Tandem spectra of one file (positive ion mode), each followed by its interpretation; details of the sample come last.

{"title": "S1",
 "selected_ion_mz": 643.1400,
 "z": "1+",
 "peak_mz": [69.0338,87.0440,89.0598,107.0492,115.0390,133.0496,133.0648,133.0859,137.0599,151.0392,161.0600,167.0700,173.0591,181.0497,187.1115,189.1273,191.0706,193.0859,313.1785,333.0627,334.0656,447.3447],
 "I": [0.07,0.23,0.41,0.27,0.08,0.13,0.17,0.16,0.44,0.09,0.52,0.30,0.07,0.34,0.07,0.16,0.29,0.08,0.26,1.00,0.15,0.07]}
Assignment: Low-mass fragments fit 115.0390 C5H7O3+, 89.0598 C4H9O2+, 87.0440 C4H7O2+, 69.0338 C4H5O+. Often a marker: 89.0598 (polyethylene glycol unit); isomers are possible. Tentative formulas, best first: C32H28NaO13+ (score 0.09, explains 100%). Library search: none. Retention 156 s.

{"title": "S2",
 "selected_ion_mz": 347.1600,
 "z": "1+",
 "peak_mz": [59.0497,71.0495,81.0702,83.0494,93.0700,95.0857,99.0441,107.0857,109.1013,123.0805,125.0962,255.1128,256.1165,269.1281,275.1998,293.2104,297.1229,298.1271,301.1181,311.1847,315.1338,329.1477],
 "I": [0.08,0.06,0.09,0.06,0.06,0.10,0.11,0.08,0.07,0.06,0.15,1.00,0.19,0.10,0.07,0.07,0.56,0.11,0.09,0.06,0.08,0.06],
 "annotation": ["C3H7O+","C4H7O+","C6H9+","C5H7O+","C7H9+","C7H11+","C5H7O2+","C8H11+","C8H13+","C8H11O+","C8H13O+","C15H15N2O2+ (C3H8O3 lost)","","C16H17N2O2+ (C2H6O3 lost)","","","C17H17N2O3+ (CH6O2 lost)","","C16H17N2O4+ (C2H6O lost)","","C17H19N2O4+ (CH4O lost)","C18H21N2O4+ (H2O lost)"]}
Assignment: C18H23N2O5+; most likely C18H22N2O5 as [M+H]+. No structure assigned. (p = 0.80). Retention 156 s.

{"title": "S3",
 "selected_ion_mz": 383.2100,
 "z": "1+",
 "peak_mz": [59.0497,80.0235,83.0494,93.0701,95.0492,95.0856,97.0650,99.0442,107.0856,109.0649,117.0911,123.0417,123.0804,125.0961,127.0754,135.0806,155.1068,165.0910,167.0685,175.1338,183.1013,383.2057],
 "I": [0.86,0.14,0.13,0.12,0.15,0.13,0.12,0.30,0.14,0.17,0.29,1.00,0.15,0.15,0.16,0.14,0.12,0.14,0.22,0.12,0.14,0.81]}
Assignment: Low-mass fragments fit 107.0856 C8H11+, 95.0856 C7H11+, 93.0701 C7H9+, 80.0235 C3H2N3+, 59.0497 C3H7O+. No confident formula. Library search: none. Retention 157 s.

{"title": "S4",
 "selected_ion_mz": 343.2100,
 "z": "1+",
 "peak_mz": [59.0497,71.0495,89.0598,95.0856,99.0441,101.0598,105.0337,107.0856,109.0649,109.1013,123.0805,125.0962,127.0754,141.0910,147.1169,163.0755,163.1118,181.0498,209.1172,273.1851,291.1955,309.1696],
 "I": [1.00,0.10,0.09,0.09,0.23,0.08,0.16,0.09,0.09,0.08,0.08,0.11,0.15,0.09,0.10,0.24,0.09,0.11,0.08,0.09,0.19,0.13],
 "annotation": ["C3H7O+","C4H7O+","C4H9O2+","C7H11+","C5H7O2+","C5H9O2+","C7H5O+","C8H11+","C7H9O+","C8H13+","C8H11O+","C8H13O+","C7H11O2+","C8H13O2+","C11H15+","C10H11O2+","C11H15O+","C9H9O4+","C12H17O3+","","","C17H25O5+ (CH6O lost)"]}
Assignment: Best ion formula, uncertain: C18H31O6+. (p = 0.78). Retention 157 s.

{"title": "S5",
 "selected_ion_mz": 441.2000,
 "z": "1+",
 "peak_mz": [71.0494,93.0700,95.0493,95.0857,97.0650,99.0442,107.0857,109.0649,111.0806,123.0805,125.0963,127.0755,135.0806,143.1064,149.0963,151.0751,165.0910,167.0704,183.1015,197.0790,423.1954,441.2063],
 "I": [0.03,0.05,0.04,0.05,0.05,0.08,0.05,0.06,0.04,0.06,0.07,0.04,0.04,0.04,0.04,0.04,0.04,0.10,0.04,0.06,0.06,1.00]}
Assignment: Low-mass fragments fit 107.0857 C8H11+, 95.0857 C7H11+, 93.0700 C7H9+. No confident formula. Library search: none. Retention 157 s.

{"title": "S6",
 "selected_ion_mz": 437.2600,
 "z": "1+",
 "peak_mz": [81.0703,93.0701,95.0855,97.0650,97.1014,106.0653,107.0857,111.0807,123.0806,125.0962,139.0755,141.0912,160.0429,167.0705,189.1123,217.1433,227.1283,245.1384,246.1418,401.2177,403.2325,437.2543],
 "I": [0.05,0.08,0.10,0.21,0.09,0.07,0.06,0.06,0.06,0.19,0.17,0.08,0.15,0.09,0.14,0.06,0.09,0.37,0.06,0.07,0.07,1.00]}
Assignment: Low-mass fragments fit 107.0857 C8H11+, 106.0653 C7H8N+, 97.1014 C7H13+, 95.0855 C7H11+, 93.0701 C7H9+, 81.0703 C6H9+. No confident formula. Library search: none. Retention 157 s.

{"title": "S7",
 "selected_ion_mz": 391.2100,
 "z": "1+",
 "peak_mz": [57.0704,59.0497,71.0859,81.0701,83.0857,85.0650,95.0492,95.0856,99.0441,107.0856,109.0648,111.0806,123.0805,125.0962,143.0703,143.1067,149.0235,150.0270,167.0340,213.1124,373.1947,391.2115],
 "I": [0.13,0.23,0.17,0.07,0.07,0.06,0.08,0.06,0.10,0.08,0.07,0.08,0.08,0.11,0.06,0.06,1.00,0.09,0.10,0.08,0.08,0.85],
 "annotation": ["C4H9+","C3H7O+","C5H11+","C6H9+","C6H11+","C5H9O+","C6H7O+","C7H11+","C5H7O2+","C8H11+","C7H9O+","C7H11O+","C8H11O+","C8H13O+","C7H11O3+","C8H15O2+","C8H5O3+","","C8H7O4+","C11H17O4+","","precursor"]}
Assignment: Best ion formula, uncertain: C20H32NaO6+. (p = 0.67). Retention 157 s.

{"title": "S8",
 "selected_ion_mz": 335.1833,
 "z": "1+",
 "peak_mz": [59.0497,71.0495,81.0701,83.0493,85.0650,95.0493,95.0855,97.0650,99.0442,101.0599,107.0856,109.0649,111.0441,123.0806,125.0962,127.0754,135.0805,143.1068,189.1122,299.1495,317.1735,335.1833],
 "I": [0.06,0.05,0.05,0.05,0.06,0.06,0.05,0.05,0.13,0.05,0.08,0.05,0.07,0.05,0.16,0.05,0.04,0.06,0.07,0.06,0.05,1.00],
 "annotation": ["C3H7O+","C4H7O+","C6H9+","C5H7O+","C5H9O+","C6H7O+","C7H11+","C6H9O+","C5H7O2+","C5H9O2+","C8H11+","C7H9O+","C6H7O2+","C8H11O+","C8H13O+","C7H11O2+","C9H11O+","C8H15O2+","C9H17O4+","","C17H26NaO4+ (H2O lost)","precursor"]}
Assignment: C17H28NaO5+; most likely C17H28O5 as [M+Na]+. No structure assigned. A better scan would help confirm this. (p = 0.73). Retention 158 s.

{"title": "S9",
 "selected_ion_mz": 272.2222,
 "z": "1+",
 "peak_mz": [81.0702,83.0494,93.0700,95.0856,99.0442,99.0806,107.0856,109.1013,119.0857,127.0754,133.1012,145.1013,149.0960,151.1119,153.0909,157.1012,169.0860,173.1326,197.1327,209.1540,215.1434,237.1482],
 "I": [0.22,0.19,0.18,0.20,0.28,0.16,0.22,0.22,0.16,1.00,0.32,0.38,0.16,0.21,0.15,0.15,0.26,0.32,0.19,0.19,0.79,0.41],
 "annotation": ["C6H9+","C5H7O+","C7H9+","C7H11+","C5H7O2+","C6H11O+","C8H11+","C8H13+","C9H11+","C7H11O2+","C10H13+","C11H13+","C10H13O+","","","","","C13H17+ (C2H13NO3 lost)","","C13H21O2+ (C2H9NO lost)","",""]}
Assignment: C15H30NO3+; most likely C15H26O3 as [M+NH4]+. No structure assigned. (p = 0.80). Retention 158 s.

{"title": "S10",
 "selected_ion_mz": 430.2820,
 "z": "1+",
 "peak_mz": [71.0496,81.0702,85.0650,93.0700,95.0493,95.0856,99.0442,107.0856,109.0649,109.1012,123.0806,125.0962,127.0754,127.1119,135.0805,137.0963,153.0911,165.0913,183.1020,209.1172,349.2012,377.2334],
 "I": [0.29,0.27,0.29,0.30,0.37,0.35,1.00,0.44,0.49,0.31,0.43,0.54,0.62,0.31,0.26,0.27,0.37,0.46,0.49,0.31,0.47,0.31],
 "annotation": ["C4H7O+","C6H9+","C5H9O+","C7H9+","C6H7O+","C7H11+","C5H7O2+","C8H11+","C7H9O+","C8H13+","C8H11O+","C8H13O+","C7H11O2+","C8H15O+","C9H11O+","C9H13O+","C9H13O2+","C10H13O2+","C10H15O3+","C12H17O3+","C20H29O5+ (C2H11NO2 lost)","C22H33O5+ (2 H2O + NH3 lost)"]}
Assignment: C22H40NO7+; most likely C22H36O7 as [M+NH4]+. No structure assigned. A better scan would help confirm this. (p = 0.79). Retention 158 s.

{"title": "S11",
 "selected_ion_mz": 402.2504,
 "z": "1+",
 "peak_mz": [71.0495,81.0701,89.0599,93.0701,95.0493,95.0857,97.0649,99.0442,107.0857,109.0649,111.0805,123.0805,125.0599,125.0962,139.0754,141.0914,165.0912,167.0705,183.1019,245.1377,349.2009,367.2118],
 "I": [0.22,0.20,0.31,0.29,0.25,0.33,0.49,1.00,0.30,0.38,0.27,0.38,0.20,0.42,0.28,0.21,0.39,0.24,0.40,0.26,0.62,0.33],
 "annotation": ["C4H7O+","C6H9+","C4H9O2+","C7H9+","C6H7O+","C7H11+","C6H9O+","C5H7O2+","C8H11+","C7H9O+","C7H11O+","C8H11O+","C7H9O2+","C8H13O+","C8H11O2+","C8H13O2+","C10H13O2+","C9H11O3+","C10H15O3+","C12H21O5+","C20H29O5+ (2 H2O + NH3 lost)","C20H31O6+ (H2O + NH3 lost)"]}
Assignment: C20H36NO7+; most likely C20H32O7 as [M+NH4]+. No structure assigned. (p = 0.86). Retention 158 s.

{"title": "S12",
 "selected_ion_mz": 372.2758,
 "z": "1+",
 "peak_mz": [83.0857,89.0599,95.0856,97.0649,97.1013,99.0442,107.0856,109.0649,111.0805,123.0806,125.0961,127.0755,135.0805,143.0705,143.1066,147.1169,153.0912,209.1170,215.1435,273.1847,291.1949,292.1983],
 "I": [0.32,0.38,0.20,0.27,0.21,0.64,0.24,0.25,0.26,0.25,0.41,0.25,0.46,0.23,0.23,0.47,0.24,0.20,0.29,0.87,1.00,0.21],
 "annotation": ["C6H11+","","C7H11+","C6H9O+","C7H13+","C5H7O2+","C8H11+","C7H9O+","C7H11O+","C8H11O+","C8H13O+","C7H11O2+","C9H11O+","C7H11O3+","C8H15O2+","C11H15+","C9H13O2+","","","C18H25O2+ (C2H13NO3 lost)","C18H27O3+ (C2H11NO2 lost)",""]}
Assignment: C20H38NO5+; most likely C20H34O5 as [M+NH4]+. No structure assigned. A better scan would help confirm this. (p = 0.75). Retention 159 s.

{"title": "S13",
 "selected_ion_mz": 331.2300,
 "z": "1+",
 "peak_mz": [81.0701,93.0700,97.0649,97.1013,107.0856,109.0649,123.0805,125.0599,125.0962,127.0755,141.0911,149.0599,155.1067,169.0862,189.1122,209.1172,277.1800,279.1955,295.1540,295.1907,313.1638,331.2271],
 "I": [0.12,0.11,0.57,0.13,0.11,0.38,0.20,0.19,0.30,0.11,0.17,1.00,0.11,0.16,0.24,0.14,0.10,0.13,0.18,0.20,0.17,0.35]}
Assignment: Low-mass fragments fit 107.0856 C8H11+, 97.1013 C7H13+, 93.0700 C7H9+, 81.0701 C6H9+. No confident formula. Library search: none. Retention 159 s.

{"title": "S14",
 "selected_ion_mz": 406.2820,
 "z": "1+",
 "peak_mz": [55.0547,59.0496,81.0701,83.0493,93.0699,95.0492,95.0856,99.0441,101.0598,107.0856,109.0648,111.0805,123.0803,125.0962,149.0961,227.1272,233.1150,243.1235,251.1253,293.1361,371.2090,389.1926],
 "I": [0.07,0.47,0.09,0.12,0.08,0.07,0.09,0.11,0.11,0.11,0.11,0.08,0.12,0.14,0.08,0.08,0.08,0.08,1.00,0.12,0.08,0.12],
 "annotation": ["C4H7+","C3H7O+","C6H9+","C5H7O+","C7H9+","C6H7O+","C7H11+","C5H7O2+","C5H9O2+","C8H11+","C7H9O+","C7H11O+","C8H11O+","C8H13O+","C10H13O+","","","","","","",""]}
Assignment: Best ion formula, uncertain: C20H40NO7+. A better scan would help confirm this. (p = 0.73). Retention 159 s.

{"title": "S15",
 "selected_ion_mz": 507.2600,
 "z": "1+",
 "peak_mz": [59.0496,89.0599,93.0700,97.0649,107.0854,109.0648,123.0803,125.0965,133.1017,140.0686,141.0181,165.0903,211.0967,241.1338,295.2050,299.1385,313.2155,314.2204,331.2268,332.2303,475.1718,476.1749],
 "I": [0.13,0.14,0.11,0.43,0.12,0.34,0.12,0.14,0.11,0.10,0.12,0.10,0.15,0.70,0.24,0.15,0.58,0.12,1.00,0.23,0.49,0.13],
 "annotation": ["C3H7O+","C4H9O2+","C7H9+","C6H9O+","C8H11+","C7H9O+","C8H11O+","C8H13O+","C10H13+","","C6H5O4+","C10H13O2+","C11H15O4+","","C21H27O+","","C21H29O2+","","C21H31O3+","","",""]}
Assignment: C27H39O9+; most likely C27H38O9 as [M+H]+. No structure assigned. Class: Steroids and steroid derivatives. (p = 0.87). Retention 159 s.
Structure candidates for C27H38O9 [M+H]+, most likely first: 11-Hydroxyprogesterone 11-glucuronide, CC(=O)C1CCC2C3CCC4=CC(=O)CCC4(C)C3C(OC3OC(C(=O)O)C(O)C(O)C3O)CC12C (0.25) | not listed (0.75)

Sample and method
Source: Homo sapiens
MS platform: Q Exactive
Material: feces
Method: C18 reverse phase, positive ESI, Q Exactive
Extract: ethanol-water (9:1)
Time: day 6
